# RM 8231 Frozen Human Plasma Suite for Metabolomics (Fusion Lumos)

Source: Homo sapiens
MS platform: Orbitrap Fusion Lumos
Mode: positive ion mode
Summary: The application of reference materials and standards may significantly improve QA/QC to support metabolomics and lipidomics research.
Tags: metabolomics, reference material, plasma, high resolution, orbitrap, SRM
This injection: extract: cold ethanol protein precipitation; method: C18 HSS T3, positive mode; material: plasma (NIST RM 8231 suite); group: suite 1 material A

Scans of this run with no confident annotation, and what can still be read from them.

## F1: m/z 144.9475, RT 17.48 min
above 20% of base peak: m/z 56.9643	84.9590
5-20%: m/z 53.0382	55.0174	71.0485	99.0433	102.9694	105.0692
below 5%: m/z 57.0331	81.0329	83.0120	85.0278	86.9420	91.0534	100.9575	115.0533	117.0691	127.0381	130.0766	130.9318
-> Not annotated.

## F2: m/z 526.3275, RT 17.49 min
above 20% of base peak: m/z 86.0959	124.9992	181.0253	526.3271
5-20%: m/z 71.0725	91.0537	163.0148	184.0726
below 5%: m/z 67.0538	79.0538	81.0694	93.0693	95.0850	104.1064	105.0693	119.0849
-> Formula candidates: C28H49NO6P+ (score 0.51, explains 94%). If right, neutral C28H48NO6P, [M+H]+. Under C28H49NO6P+: main product ions: 184.0726 C5H15NO4P+, 181.0253 C5H10O5P+, 163.0148 C5H8O4P+, 124.9992 C2H6O4P+, 119.0849 C9H11+, 104.1064 C5H14NO+, 91.0537 C7H7+, 86.0959 C5H12N+.

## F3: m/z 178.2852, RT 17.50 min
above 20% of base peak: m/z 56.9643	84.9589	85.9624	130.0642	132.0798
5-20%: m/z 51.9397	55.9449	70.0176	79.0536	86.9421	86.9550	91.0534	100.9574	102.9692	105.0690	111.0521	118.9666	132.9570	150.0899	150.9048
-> Not annotated.

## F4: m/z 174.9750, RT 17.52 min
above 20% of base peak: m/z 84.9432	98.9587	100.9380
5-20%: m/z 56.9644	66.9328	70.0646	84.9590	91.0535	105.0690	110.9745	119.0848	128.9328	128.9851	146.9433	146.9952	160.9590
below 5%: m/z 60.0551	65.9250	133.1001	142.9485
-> Reads as inorganic or metal-containing ion.

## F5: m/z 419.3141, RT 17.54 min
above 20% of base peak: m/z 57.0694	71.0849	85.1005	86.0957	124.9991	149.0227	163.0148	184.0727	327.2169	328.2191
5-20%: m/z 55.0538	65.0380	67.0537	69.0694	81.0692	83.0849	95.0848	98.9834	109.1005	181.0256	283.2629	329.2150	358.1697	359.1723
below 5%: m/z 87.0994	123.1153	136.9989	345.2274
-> By mass alone: 109.1005 C8H13+, 95.0848 C7H11+, 86.0957 C5H12N+, 85.1005 C6H13+, 83.0849 C6H11+, 81.0692 C6H9+, 71.0849 C5H11+, 69.0694 C5H9+, 67.0537 C5H7+, 65.0380 C5H5+, 57.0694 C4H9+, 55.0538 C4H7+.

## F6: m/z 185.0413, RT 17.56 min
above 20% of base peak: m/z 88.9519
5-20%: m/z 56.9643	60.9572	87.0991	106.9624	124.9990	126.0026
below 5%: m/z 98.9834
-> Best ion formula, uncertain: C6H10NaO5+. This spectrum alone may not be enough to confirm it. Much of the strong signal is not assigned to this ion.

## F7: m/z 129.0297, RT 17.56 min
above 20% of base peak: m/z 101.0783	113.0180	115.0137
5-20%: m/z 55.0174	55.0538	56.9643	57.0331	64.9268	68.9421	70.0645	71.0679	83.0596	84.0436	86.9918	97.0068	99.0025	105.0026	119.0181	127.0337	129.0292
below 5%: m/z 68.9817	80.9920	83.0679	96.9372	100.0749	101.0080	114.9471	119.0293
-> Probably not a sample metabolite as such: magnesium adduct ion, MgC6H5N2+.

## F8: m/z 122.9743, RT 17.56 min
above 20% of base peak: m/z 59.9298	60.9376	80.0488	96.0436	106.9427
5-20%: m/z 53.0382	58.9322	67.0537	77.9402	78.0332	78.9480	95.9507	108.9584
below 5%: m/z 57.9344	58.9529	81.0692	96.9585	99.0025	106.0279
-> No confident match or formula.
